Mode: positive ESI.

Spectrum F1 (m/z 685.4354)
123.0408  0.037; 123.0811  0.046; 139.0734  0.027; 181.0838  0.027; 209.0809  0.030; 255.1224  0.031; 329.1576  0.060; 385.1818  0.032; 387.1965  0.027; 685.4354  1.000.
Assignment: Formula: undetermined. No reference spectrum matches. tR 11.5 min.

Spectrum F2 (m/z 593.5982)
99.0445  0.051 "C5H7O2+"; 109.1021  0.058 "C8H13+"; 121.1010  0.051; 123.0809  0.115; 124.0875  0.073; 137.0963  0.065 "C9H13O+"; 309.3262  0.177 "C20H41N2+"; 310.3108  1.000 "C20H40NO+"; 311.3150  0.237; 327.3379  0.271 "C20H43N2O+".
Assignment: [M+H]+ of C38H76N2O2; probably CCCCCCCCCCCCCCCCCC(=O)NCCNC(=O)CCCCCCCCCCCCCCCCC or a near isomer. Class: Fatty Acyls. (p = 0.71). tR 11.4 min.
Candidates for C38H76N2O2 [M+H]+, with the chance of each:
- CCCCCCCCCCCCCCCCCC(=O)NCCNC(=O)CCCCCCCCCCCCCCCCC: 0.71
- other: 0.29

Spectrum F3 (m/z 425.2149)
109.0652  0.208 "C7H9O+"; 109.1013  0.246 "C8H13+"; 123.0435  0.265; 123.0812  0.555; 124.0873  1.000; 137.0966  0.324 "C9H13O+"; 151.1128  0.180 "C10H15O+"; 209.0772  0.167; 223.0943  0.182 "C10H16NaO4+"; 237.1109  0.249.
Assignment: Ion C20H34NaO8+, likely [M+Na]+ of C20H34O8; structure open. This scan alone may not settle the call. (p = 0.80). tR 11.1 min.

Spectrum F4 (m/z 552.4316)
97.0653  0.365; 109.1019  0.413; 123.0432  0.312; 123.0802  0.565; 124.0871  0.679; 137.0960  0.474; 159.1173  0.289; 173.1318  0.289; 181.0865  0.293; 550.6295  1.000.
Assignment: Small ions: 159.1173 C12H15+, 124.0871 C6H10N3+, 109.1019 C8H13+, 97.0653 C6H9O+. Formula: undetermined. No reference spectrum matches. tR 11.1 min.

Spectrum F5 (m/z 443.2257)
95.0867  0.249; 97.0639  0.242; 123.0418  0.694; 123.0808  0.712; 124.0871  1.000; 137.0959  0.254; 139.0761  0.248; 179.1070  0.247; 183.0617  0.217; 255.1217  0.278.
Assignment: Small ions: 124.0871 C6H10N3+, 95.0867 C7H11+. Tentative formulas, best first: C20H36NaO9+ (83% of fragment height). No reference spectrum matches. tR 11.6 min.

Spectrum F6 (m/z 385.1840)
123.0423  0.504; 137.0587  0.217; 179.0691  0.125 "C8H12NaO3+"; 181.0845  0.240; 183.0648  0.625 "C9H11O4+"; 197.0796  0.161; 223.0939  0.135 "C10H16NaO4+"; 237.1070  0.153; 255.1217  1.000; 385.1831  0.166 "C17H30NaO8+ (precursor)".
Assignment: Ion formula probably C17H30NaO8+. (p = 0.60). tR 12.3 min.

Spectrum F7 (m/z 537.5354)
123.0809  0.034; 124.0876  0.041; 281.2956  0.139 "C18H37N2+"; 282.2803  1.000 "C18H36NO+"; 283.2836  0.172; 284.2873  0.025; 299.3062  0.168 "C18H39N2O+"; 300.3065  0.032.
Assignment: [M+H]+ of C34H68N2O2; a weak lead is N-[2-(hexadecanoylamino)ethyl]hexadecanamide, CCCCCCCCCCCCCCCC(=O)NCCNC(=O)CCCCCCCCCCCCCCC or something close to it. (p = 0.68). tR 11.7 min.
Candidates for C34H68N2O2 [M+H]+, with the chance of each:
- N-[2-(hexadecanoylamino)ethyl]hexadecanamide, CCCCCCCCCCCCCCCC(=O)NCCNC(=O)CCCCCCCCCCCCCCC: 0.68
- other: 0.32

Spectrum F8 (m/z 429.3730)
123.0803  0.186; 124.0876  0.153; 137.0967  0.111 "C9H13O+"; 149.0974  0.105 "C10H13O+"; 163.1124  0.125 "C11H15O+"; 164.0836  0.155 "C10H12O2+•"; 165.0916  1.000 "C10H13O2+"; 177.0912  0.126 "C11H13O2+"; 191.1074  0.107 "C12H15O2+"; 205.1220  0.108 "C13H17O2+".
Assignment: Ion C29H49O2+, likely [M+H]+ of C29H48O2; structure open. Class: Prenol lipids. (p = 0.71). tR 11.0 min.
Candidates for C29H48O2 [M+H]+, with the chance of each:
- C=C(C)CCCC(C)CCCC(C)CCCC1(C)CCc2c(C)c(O)c(C)c(C)c2O1: 0.30
- C=C(C)C(CCC(C)CCCC(C)C)CCC1(C)CCc2c(C)c(O)c(C)c(C)c2O1: 0.03
- other: 0.67

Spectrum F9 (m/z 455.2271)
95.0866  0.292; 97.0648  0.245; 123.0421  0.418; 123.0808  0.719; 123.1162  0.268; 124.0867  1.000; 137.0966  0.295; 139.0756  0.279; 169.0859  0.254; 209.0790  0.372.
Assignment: Small ions: 137.0966 C9H13O+, 124.0867 C6H10N3+, 95.0866 C7H11+. Formula: undetermined. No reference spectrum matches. tR 11.2 min.

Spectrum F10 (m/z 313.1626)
111.0813  0.117 "C7H11O+"; 121.0642  0.130 "C8H9O+"; 123.0424  0.336; 123.0845  0.135; 137.0979  0.112; 181.0845  1.000; 183.0640  0.597 "C7H12NaO4+"; 255.1184  0.100; 311.1473  0.099; 313.1638  0.324 "C14H26NaO6+ (precursor)".
Assignment: Ion C14H26NaO6+, likely [M+Na]+ of C14H26O6; structure open. (p = 0.75). tR 12.5 min.

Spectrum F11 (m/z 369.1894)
97.0659  0.263 "C6H9O+"; 109.1008  0.315 "C8H13+"; 115.0759  0.221 "C6H11O2+"; 121.1005  0.206; 123.0808  1.000; 124.0869  0.330; 137.0985  0.257; 139.0773  0.294; 237.1116  0.237; 369.1852  0.225 "C17H30NaO7+ (precursor)".
Assignment: Ion formula probably C17H30NaO7+. This ion alone may not settle the call. (p = 0.70). tR 11.6 min.

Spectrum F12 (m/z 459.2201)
123.0429  0.877; 137.0564  0.424; 183.0631  0.269 "C7H12NaO4+"; 195.0996  0.259; 197.0790  0.385; 253.1080  0.279; 253.1428  0.277 "C12H22NaO4+"; 255.1208  1.000; 269.1369  0.406 "C12H22NaO5+"; 329.1594  0.265.
Assignment: Ion formula probably C20H36NaO10+. This ion alone may not settle the call. (p = 0.56). tR 12.4 min.

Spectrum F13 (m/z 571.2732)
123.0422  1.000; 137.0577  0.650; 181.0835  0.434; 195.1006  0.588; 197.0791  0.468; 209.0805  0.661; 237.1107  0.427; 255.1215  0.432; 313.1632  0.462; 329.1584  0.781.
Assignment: Tentative formulas, best first: C26H44NaO12+ (88% of fragment height). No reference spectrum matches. tR 12.3 min.

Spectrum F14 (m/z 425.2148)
109.1018  0.153 "C8H13+"; 111.0796  0.151; 121.1025  0.143; 123.0421  0.263; 123.0816  0.403; 124.0877  1.000; 137.0967  0.147 "C9H13O+"; 139.0759  0.148 "C8H11O2+"; 181.0845  0.173; 183.0641  0.175 "C7H12NaO4+".
Assignment: Ion C20H34NaO8+, likely [M+Na]+ of C20H34O8; structure open. This scan alone may not settle the call. (p = 0.84). tR 11.6 min.

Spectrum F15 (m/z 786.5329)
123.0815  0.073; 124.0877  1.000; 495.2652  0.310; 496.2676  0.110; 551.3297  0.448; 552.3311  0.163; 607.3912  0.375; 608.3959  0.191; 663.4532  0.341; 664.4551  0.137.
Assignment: Formula: undetermined. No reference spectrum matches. tR 11.5 min.

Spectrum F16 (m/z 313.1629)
95.0864  0.336 "C7H11+"; 97.0647  0.285 "C6H9O+"; 109.1019  0.344 "C8H13+"; 111.0443  0.250 "C6H7O2+"; 121.0996  0.375; 123.0807  1.000; 137.0962  0.363 "C9H13O+"; 153.0904  0.256; 181.0853  0.341; 183.0639  0.347 "C7H12NaO4+".
Assignment: Ion formula probably C14H26NaO6+. This ion alone may not settle the call. (p = 0.62). tR 11.4 min.

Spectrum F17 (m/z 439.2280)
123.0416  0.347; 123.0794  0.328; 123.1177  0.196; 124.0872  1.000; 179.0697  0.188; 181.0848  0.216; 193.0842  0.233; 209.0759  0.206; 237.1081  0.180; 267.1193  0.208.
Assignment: Small ions: 124.0872 C6H10N3+, 123.1177 C9H15+. Formula: undetermined. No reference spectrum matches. tR 12.0 min.

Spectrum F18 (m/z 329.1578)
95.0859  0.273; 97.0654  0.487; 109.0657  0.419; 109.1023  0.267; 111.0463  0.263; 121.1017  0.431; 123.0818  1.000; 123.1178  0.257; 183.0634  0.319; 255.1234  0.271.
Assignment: Small ions: 123.1178 C9H15+, 109.1023 C8H13+, 109.0657 C7H9O+, 97.0654 C6H9O+, 95.0859 C7H11+. Formula: undetermined. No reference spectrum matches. tR 11.2 min.

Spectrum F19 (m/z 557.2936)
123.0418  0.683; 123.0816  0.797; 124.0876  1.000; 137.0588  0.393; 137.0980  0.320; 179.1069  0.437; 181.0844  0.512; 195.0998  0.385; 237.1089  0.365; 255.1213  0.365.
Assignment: Formula: undetermined. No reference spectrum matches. tR 11.1 min.

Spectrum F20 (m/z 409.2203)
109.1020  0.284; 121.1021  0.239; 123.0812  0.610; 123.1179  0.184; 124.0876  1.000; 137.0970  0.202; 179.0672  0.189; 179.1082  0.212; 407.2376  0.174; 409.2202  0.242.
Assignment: Small ions: 137.0970 C9H13O+, 123.1179 C9H15+, 109.1020 C8H13+. Formula: undetermined. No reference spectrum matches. tR 11.3 min.

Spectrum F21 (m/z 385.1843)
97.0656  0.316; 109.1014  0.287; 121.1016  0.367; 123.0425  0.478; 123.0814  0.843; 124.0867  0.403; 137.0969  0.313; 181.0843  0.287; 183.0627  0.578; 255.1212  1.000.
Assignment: Small ions: 137.0969 C9H13O+, 109.1014 C8H13+, 97.0656 C6H9O+. Formula: undetermined. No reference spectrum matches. tR 11.3 min.

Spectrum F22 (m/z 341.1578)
123.0425  0.197; 125.0191  0.181; 137.0985  0.150; 181.0836  0.348; 183.0634  0.453 "C7H12NaO4+"; 193.0836  0.154 "C9H14NaO3+"; 209.0787  1.000; 255.1208  0.173; 339.1765  0.163; 341.1592  0.326 "C15H26NaO7+ (precursor)".
Assignment: Ion formula probably C15H26NaO7+. This ion alone may not settle the call. (p = 0.89). tR 12.4 min.

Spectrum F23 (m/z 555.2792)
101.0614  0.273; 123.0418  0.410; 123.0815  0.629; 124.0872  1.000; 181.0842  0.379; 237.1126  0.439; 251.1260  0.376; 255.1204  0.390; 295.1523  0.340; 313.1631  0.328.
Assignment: Small ions: 124.0872 C6H10N3+. Formula: undetermined. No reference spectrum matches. tR 11.4 min.

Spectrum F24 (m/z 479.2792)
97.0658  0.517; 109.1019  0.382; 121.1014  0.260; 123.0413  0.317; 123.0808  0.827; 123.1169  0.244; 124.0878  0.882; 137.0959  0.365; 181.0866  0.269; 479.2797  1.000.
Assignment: Small ions: 123.1169 C9H15+, 109.1019 C8H13+, 97.0658 C6H9O+. Formula: undetermined. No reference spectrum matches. tR 11.0 min.

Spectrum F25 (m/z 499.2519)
97.0649  0.273 "C6H9O+"; 123.0419  0.389; 123.0813  0.583; 124.0874  1.000; 137.0976  0.255; 169.0866  0.294 "C9H13O3+"; 179.1055  0.249 "C9H16NaO2+"; 181.0846  0.240; 209.0797  0.284; 255.1218  0.366.
Assignment: Ion formula probably C23H40NaO10+. (p = 0.56). tR 11.6 min.

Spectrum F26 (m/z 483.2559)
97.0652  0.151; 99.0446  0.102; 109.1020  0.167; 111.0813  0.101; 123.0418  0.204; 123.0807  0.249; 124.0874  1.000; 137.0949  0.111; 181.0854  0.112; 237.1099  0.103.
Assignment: Small ions: 124.0874 C6H10N3+, 111.0813 C7H11O+, 109.1020 C8H13+, 99.0446 C5H7O2+, 97.0652 C6H9O+. Formula: undetermined. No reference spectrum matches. tR 11.3 min.

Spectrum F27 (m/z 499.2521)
99.0455  0.375; 121.1016  0.359; 123.0416  0.557; 123.0813  1.000; 124.0882  0.954; 137.0973  0.432 "C9H13O+"; 179.1070  0.433 "C11H15O2+"; 181.0849  0.446; 195.0999  0.466; 255.1205  0.389.
Assignment: Ion formula probably C23H40NaO10+. (p = 0.56). tR 11.0 min.

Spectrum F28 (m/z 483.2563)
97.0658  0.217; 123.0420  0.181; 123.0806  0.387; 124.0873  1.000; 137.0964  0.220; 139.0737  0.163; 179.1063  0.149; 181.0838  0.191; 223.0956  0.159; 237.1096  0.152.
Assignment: Small ions: 124.0873 C6H10N3+, 97.0658 C6H9O+. Formula: undetermined. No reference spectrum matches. tR 11.9 min.

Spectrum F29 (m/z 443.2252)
97.0650  0.304 "C6H9O+"; 101.0601  0.205 "C5H9O2+"; 123.0421  0.545; 123.0811  1.000; 124.0871  0.812; 137.0580  0.245; 137.0965  0.329 "C9H13O+"; 139.0756  0.315 "C8H11O2+"; 181.0847  0.246; 255.1218  0.264.
Assignment: Ion formula probably C20H36NaO9+. This scan alone may not settle the call. (p = 0.66). tR 11.0 min.

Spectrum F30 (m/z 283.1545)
95.0857  0.221 "C7H11+"; 107.0873  0.233; 109.1011  0.443 "C8H13+"; 111.0807  0.253 "C7H11O+"; 119.0863  0.273 "C9H11+"; 121.1022  0.339; 123.0805  1.000; 137.0968  0.393 "C9H13O+"; 149.0952  0.221; 159.1171  0.273 "C12H15+".
Assignment: Likely artemisinin, CC1CCC2C(C)C(=O)OC3OC4(C)CCC1C32OO4 (C15H22O5, [M+H]+). (p = 0.71). tR 11.2 min.
Candidates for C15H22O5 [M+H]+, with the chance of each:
- artemisinin, CC1CCC2C(C)C(=O)OC3OC4(C)CCC1C32OO4: 0.71
- CC1CCC2CC(=O)OC3(C)OC4(C)CCC1C23OO4: 0.05
- CC1CCC23OOC(C)(O2)C2OC3(C1)C(C)C(=O)C2C: 0.04
- CC1COC2OC3(C)CCC4C(C)C(=O)CC1C24OO3: 0.03
- other: 0.17

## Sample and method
Organism listed for the study: Homo sapiens
MS platform: maXis
Preparation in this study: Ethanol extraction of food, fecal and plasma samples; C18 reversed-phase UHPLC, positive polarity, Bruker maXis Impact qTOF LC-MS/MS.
Extract: ethanol
Method: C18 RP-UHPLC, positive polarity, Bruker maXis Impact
Dataset: CIAO C18-LC-MS/MS Positive Polarity
Keywords: fecal, plasma, food
Accession: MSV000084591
